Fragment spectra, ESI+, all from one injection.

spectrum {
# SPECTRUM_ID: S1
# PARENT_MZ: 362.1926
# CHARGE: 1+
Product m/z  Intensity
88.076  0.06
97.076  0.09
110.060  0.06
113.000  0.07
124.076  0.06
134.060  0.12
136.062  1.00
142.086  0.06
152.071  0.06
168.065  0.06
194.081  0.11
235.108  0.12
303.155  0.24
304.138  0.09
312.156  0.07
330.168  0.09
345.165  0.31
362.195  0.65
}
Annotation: Neutral losses: NH3 to 345.165. Small ions: 168.065 C8H10NO3+, 152.071 C8H10NO2+, 142.086 C7H12NO2+, 136.062 C5H6N5+, 124.076 C7H10NO+, 110.060 C6H8NO+, 97.076 C5H9N2+, 88.076 C4H10NO+. Retention time: 58 s.

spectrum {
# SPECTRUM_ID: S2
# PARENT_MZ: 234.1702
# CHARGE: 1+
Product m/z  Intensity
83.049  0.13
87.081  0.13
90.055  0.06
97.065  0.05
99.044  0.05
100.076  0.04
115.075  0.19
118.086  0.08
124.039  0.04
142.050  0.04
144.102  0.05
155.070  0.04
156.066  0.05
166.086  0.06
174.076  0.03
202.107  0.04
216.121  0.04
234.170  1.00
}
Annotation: Ion formula probably C11H24NO4+. Confidence 0.75. Retention time: 62 s.
Annotated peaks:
- 83.049 C5H7O+ (loss of C6H17NO3)
- 87.081 C5H11O+ (loss of C6H13NO3)
- 90.055 C3H8NO2+ (loss of C8H16O2)
- 97.065 C6H9O+ (loss of C5H15NO3)
- 99.044 C5H7O2+ (loss of C6H17NO2)
- 100.076 C5H10NO+ (loss of C6H14O3)
- 115.075 C6H11O2+ (loss of C5H13NO2)
- 118.086 C5H12NO2+ (loss of C6H12O2)
- 144.102 C7H14NO2+ (loss of C4H10O2)
- 234.170 C11H24NO4+ (precursor)

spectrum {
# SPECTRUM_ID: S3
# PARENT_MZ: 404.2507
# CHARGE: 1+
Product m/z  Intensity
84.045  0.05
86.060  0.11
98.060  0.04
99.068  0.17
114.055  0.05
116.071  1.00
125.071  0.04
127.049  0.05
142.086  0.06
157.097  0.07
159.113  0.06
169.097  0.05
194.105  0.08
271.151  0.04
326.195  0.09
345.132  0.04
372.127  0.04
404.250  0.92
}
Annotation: Formula candidates: C17H34N5O6+ (79% of fragment height). If right, neutral C17H33N5O6, [M+H]+. If C17H34N5O6+: fragments: 169.097 C8H13N2O2+, 159.113 C7H15N2O2+, 157.097 C7H13N2O2+, 142.086 C7H12NO2+, 127.049 C5H7N2O2+, 116.071 C5H10NO2+, 114.055 C5H8NO2+, 98.060 C5H8NO+, 86.060 C4H8NO+, 84.045 C4H6NO+. Retention time: 64 s.

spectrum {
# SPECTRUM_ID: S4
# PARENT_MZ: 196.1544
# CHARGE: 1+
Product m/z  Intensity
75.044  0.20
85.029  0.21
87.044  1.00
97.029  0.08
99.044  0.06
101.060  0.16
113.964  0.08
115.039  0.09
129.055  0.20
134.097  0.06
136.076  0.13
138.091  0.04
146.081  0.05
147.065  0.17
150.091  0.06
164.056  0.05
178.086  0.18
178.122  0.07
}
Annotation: Likely formula C8H18O4 ([M+NH4]+, ion C8H22NO4+). This scan alone may not settle the call. Confidence 0.79. Retention time: 64 s.
Annotated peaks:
- 75.044 C3H7O2+ (loss of C5H15NO2)
- 85.029 C4H5O2+ (loss of C4H17NO2)
- 87.044 C4H7O2+ (loss of C4H15NO2)
- 99.044 C5H7O2+ (loss of C3H15NO2)
- 101.060 C5H9O2+ (loss of C3H13NO2)

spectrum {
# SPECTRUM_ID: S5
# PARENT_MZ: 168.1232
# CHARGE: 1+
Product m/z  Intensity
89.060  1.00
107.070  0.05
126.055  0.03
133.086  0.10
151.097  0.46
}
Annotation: [M+NH4]+ of C6H14O4, probably Triethylene glycol, OCCOCCOCCO. Likely class: Organooxygen compounds. Confidence 0.81. Retention time: 65 s.
Ranked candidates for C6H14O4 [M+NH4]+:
- Triethylene glycol, OCCOCCOCCO (81%)
- not listed (19%)
Annotated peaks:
- 89.060 C4H9O2+ from *CCOCCO
- 107.070 C4H11O3+ from *OCCOCCO
- 133.086 C6H13O3+ (loss of H2O + NH3)
- 151.097 C6H15O4+ (loss of NH3)

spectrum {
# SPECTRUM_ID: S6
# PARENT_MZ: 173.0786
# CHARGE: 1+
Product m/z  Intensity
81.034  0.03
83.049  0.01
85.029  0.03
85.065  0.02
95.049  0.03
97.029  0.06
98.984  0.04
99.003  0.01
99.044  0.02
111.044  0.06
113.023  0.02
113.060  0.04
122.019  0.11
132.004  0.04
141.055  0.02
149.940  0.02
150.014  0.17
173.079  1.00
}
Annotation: Ion formula probably C6H14NaO4+. Retention time: 68 s.

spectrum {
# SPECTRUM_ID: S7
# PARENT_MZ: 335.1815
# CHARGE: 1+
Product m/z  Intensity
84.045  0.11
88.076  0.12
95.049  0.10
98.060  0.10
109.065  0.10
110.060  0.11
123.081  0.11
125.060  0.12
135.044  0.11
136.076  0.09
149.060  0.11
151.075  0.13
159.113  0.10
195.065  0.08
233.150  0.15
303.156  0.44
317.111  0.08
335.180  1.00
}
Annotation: Neutral losses: CH4O to 303.156. Formula candidates: C14H27N2O7+ (87% of fragment height). If C14H27N2O7+: main product ions: 303.156 C13H23N2O6+, 233.150 C10H21N2O4+, 159.113 C7H15N2O2+, 151.075 C9H11O2+, 149.060 C9H9O2+, 136.076 C8H10NO+, 135.044 C8H7O2+, 125.060 C7H9O2+, 123.081 C8H11O+, 110.060 C6H8NO+, 109.065 C7H9O+, 98.060 C5H8NO+, 95.049 C6H7O+, 88.076 C4H10NO+, 84.045 C4H6NO+. Retention time: 71 s.

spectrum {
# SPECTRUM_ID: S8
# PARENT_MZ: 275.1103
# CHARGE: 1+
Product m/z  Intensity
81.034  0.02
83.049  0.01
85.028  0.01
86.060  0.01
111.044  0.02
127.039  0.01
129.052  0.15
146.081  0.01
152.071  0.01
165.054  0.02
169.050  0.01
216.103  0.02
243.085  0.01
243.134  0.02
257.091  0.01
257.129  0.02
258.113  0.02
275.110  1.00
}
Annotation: Ion formula probably C10H20NaO7+. Confidence 0.54. Retention time: 72 s.
Annotated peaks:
- 81.034 C5H5O+ (loss of C5H15NaO6)
- 83.049 C5H7O+ (loss of C5H13NaO6)
- 85.028 C4H5O2+ (loss of C6H15NaO5)
- 111.044 C6H7O2+ (loss of C4H13NaO5)
- 127.039 C6H7O3+ (loss of C4H13NaO4)
- 129.052 C4H10NaO3+ (loss of C6H10O4)
- 165.054 C9H9O3+ (loss of CH11NaO4)
- 169.050 C8H9O4+ (loss of C2H11NaO3)
- 275.110 C10H20NaO7+ (precursor)

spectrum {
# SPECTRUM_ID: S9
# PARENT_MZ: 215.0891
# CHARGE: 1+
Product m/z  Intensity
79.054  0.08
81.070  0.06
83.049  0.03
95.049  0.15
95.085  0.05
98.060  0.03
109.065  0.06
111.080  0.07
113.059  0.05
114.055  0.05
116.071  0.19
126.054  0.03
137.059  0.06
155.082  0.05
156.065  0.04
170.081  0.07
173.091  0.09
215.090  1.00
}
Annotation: Likely formula C8H16O5 ([M+Na]+, ion C8H16NaO5+). Retention time: 73 s.

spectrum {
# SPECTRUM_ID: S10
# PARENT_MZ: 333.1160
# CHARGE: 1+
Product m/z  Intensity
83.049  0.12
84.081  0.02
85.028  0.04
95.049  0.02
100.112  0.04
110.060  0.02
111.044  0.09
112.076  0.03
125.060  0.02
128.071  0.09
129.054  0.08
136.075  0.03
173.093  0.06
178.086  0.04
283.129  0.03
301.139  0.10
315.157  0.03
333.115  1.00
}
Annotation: Small ions: 173.093 C7H13N2O3+, 136.075 C8H10NO+, 129.054 C6H9O3+, 128.071 C6H10NO2+, 125.060 C7H9O2+, 112.076 C6H10NO+, 111.044 C6H7O2+, 110.060 C6H8NO+, 100.112 C6H14N+, 95.049 C6H7O+, 85.028 C4H5O2+, 84.081 C5H10N+, 83.049 C5H7O+. Retention time: 80 s.

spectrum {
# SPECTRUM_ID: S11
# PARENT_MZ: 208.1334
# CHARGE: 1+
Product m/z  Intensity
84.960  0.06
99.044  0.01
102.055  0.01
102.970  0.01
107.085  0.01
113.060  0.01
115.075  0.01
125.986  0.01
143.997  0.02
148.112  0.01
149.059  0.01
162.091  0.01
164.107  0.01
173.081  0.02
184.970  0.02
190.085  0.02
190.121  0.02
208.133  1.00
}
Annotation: Ion formula probably C12H18NO2+. This scan alone may not settle the call. Retention time: 82 s.

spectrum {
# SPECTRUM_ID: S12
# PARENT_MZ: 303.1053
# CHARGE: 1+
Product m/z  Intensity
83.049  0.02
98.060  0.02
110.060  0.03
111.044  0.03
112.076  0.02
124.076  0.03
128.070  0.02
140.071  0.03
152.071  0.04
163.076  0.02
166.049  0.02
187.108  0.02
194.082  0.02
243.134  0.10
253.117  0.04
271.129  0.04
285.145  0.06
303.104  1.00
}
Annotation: Small ions: 152.071 C8H10NO2+, 140.071 C7H10NO2+, 124.076 C7H10NO+, 112.076 C6H10NO+, 111.044 C6H7O2+, 110.060 C6H8NO+, 98.060 C5H8NO+, 83.049 C5H7O+. Retention time: 83 s.

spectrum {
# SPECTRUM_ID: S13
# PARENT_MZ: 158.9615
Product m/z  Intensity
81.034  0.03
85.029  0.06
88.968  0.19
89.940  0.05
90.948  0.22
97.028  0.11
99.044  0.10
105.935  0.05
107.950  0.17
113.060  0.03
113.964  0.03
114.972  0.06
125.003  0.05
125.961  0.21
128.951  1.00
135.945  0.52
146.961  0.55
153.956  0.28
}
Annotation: Likely inorganic or metal-containing ion. Confidence 0.80. Retention time: 85 s.

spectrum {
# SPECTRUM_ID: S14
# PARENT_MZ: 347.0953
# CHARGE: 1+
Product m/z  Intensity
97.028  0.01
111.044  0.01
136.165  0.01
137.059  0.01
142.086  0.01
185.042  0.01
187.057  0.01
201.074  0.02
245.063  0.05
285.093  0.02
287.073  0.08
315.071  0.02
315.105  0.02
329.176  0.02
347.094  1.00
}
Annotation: Likely CC(O)(CC(=O)O)CC(=O)OCC1OC(O)C(O)C(O)C1O or a close isomer (C12H20O10, [M+Na]+). Confidence 0.74. Retention time: 86 s.
Ranked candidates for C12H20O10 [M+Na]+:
- CC(O)(CC(=O)O)CC(=O)OCC1OC(O)C(O)C(O)C1O (74%)
- not listed (26%)
Annotated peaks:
- 97.028 C5H5O2+
- 111.044 C6H7O2+
- 137.059 C8H9O2+
- 185.042 C6H10NaO5+ (loss of C6H10O5)
- 187.057 C6H12NaO5+ (loss of C6H8O5)
- 201.074 C7H14NaO5+ (loss of C5H6O5)
- 245.063 C8H14NaO7+ (loss of C4H6O3)
- 287.073 C10H16NaO8+ (loss of C2H4O2)
- 347.094 C12H20NaO10+ (precursor)

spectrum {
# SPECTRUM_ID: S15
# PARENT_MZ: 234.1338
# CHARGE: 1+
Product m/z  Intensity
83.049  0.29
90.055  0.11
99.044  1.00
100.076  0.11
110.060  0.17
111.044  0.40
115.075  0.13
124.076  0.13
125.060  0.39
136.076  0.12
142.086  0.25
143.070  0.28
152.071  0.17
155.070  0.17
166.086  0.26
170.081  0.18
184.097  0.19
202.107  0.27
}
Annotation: [M+H]+ of C10H19NO5; a weak lead is N-(4-hydroxy-2,5-dimethoxy-6-methyloxan-3-yl)acetamide, COC1OC(C)C(OC)C(O)C1NC(C)=O or something close to it. Likely class: Organooxygen compounds. Confidence 0.50. Retention time: 87 s.
Annotated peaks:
- 83.049 C5H7O+ (loss of C5H13NO4)
- 90.055 C3H8NO2+ (loss of C7H12O3)
- 99.044 C5H7O2+ (loss of C5H13NO3)
- 100.076 C5H10NO+ (loss of C5H10O4)
- 110.060 C6H8NO+ (loss of C4H12O4)
- 111.044 C6H7O2+ (loss of C4H13NO3)
- 115.075 C6H11O2+ (loss of C4H9NO3)
- 124.076 C7H10NO+ (loss of C3H10O4)
- 125.060 C7H9O2+ (loss of C3H11NO3)
- 136.076 C8H10NO+ (loss of C2H10O4)
- 142.086 C7H12NO2+ (loss of C3H8O3)
- 143.070 C7H11O3+ (loss of C3H9NO2)
- 152.071 C8H10NO2+ (loss of C2H10O3)
- 155.070 C8H11O3+ (loss of C2H9NO2)
- 166.086 C9H12NO2+ (loss of CH8O3)
- 170.081 C8H12NO3+ (loss of C2H8O2)
- 184.097 C9H14NO3+ (loss of CH6O2)
- 202.107 C9H16NO4+ (loss of CH4O)

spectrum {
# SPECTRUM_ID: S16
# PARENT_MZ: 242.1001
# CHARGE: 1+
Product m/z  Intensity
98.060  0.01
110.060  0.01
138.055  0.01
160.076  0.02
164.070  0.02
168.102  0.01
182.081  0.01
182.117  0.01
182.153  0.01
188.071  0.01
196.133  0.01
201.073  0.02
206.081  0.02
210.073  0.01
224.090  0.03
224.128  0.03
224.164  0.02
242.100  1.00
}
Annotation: Ion formula probably C9H17NNaO5+. Retention time: 88 s.

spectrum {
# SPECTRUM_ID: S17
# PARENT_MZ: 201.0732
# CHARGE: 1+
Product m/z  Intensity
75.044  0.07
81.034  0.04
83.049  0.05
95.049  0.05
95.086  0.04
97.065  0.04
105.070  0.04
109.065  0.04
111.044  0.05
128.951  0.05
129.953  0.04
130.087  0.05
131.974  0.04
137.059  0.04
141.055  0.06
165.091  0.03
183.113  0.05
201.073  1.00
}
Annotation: Ion formula probably C7H14NaO5+. The call may need more than this one scan. Retention time: 89 s.

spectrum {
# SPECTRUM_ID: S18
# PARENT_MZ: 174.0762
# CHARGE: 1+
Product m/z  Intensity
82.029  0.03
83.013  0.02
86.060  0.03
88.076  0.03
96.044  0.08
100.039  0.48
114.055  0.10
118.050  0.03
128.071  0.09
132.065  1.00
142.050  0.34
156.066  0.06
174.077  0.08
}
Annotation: Likely formula C7H11NO4 ([M+H]+, ion C7H12NO4+). Confidence 0.90. Retention time: 91 s.
Annotated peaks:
- 96.044 C5H6NO+ (loss of C2H6O3)
- 100.039 C4H6NO2+ (loss of C3H6O2)
- 114.055 C5H8NO2+ (loss of C2H4O2)
- 128.071 C6H10NO2+ (loss of CH2O2)
- 132.065 C5H10NO3+ (loss of C2H2O)
- 142.050 C6H8NO3+ (loss of CH4O)
- 156.066 C7H10NO3+ (loss of H2O)
- 174.077 C7H12NO4+ (precursor)

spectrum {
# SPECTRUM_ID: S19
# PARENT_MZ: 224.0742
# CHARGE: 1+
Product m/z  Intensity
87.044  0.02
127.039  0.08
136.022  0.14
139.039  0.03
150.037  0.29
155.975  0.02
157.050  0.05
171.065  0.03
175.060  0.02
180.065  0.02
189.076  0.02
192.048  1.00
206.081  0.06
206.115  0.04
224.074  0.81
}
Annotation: Neutral losses: CH4O to 192.048. Formula candidates: C11H14NO2S+ (58% of fragment height). If right, neutral C11H13NO2S, [M+H]+. If C11H14NO2S+: main product ions: 192.048 C10H10NOS+, 150.037 C8H8NS+, 136.022 C7H6NS+. Retention time: 91 s.

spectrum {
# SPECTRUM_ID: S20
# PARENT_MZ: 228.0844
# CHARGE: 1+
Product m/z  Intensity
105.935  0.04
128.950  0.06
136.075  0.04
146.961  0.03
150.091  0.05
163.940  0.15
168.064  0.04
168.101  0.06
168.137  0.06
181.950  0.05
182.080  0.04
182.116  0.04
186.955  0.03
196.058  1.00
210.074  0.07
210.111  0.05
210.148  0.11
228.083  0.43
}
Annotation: Likely formula C8H15NO5 ([M+Na]+, ion C8H15NNaO5+). Confidence 0.74. Retention time: 92 s.
Annotated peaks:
- 168.064 C6H11NNaO3+ (loss of C2H4O2)
- 196.058 C7H11NNaO4+ (loss of CH4O)
- 210.074 C8H13NNaO4+ (loss of H2O)
- 228.083 C8H15NNaO5+ (precursor)

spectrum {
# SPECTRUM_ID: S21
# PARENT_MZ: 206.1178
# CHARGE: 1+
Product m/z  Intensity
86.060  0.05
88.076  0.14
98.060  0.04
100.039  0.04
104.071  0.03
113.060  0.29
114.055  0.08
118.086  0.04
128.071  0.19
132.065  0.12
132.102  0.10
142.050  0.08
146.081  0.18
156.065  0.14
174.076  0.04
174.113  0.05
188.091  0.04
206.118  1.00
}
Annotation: Ion formula probably C12H16NO2+. Confidence 0.75. Retention time: 93 s.
Annotated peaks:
- 86.060 C4H8NO+ (loss of C8H8O)
- 88.076 C4H10NO+ (loss of C8H6O)
- 98.060 C5H8NO+ (loss of C7H8O)
- 100.039 C4H6NO2+ (loss of C8H10)
- 104.071 C4H10NO2+ (loss of C8H6)
- 113.060 C6H9O2+ (loss of C6H7N)
- 114.055 C5H8NO2+ (loss of C7H8)
- 118.086 C5H12NO2+ (loss of C7H4)
- 128.071 C6H10NO2+ (loss of C6H6)
- 206.118 C12H16NO2+ (precursor)

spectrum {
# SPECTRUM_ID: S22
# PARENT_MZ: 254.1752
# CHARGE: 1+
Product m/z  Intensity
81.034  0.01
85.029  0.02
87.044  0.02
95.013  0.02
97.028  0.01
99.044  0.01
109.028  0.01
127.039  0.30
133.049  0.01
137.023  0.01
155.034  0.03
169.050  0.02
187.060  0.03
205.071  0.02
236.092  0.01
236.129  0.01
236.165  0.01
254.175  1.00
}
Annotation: Ion formula probably C14H24NO3+. Confidence 0.65. Retention time: 94 s.
Annotated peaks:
- 85.029 C4H5O2+ (loss of C10H19NO)
- 87.044 C4H7O2+ (loss of C10H17NO)
- 95.013 C5H3O2+ (loss of C9H21NO)
- 127.039 C6H7O3+ (loss of C8H17N)
- 254.175 C14H24NO3+ (precursor)

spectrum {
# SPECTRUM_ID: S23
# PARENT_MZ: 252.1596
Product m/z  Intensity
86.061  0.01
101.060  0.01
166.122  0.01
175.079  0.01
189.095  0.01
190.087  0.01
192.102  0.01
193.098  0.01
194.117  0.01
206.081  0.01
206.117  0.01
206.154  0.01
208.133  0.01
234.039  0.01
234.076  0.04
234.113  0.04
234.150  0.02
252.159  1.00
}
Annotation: Ion formula probably C14H22NO3+. Retention time: 95 s.

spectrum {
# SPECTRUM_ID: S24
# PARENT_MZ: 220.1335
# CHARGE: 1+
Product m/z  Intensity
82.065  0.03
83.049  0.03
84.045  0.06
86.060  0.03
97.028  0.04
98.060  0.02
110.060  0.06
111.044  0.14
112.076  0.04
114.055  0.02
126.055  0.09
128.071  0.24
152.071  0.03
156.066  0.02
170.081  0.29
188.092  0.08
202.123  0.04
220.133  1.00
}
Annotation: Likely formula C13H17NO2 ([M+H]+, ion C13H18NO2+). Confidence 0.79. Retention time: 99 s.
Annotated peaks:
- 82.065 C5H8N+ (loss of C8H10O2)
- 83.049 C5H7O+ (loss of C8H11NO)
- 84.045 C4H6NO+ (loss of C9H12O)
- 86.060 C4H8NO+ (loss of C9H10O)
- 97.028 C5H5O2+ (loss of C8H13N)
- 98.060 C5H8NO+ (loss of C8H10O)
- 110.060 C6H8NO+ (loss of C7H10O)
- 111.044 C6H7O2+ (loss of C7H11N)
- 112.076 C6H10NO+ (loss of C7H8O)
- 114.055 C5H8NO2+ (loss of C8H10)
- 126.055 C6H8NO2+ (loss of C7H10)
- 128.071 C6H10NO2+ (loss of C7H8)
- 152.071 C8H10NO2+ (loss of C5H8)
- 202.123 C13H16NO+ (loss of H2O)
- 220.133 C13H18NO2+ (precursor)

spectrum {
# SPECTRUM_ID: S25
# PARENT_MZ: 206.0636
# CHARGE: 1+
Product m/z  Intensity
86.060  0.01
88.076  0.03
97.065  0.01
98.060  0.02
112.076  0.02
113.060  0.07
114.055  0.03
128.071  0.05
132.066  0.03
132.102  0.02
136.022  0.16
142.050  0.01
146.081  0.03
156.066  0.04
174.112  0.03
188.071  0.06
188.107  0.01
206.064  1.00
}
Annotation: Unknown. Retention time: 100 s.

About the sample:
Source given for the study: environmental samples
MS platform: Q Exactive
Preparation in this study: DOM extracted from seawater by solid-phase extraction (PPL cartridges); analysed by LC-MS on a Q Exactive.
Extract: solid-phase extraction (PPL)
Setting: coral reef
Material: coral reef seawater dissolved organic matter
Method: Q Exactive LC-MS
Project: DOM - Curacao Coral Reef
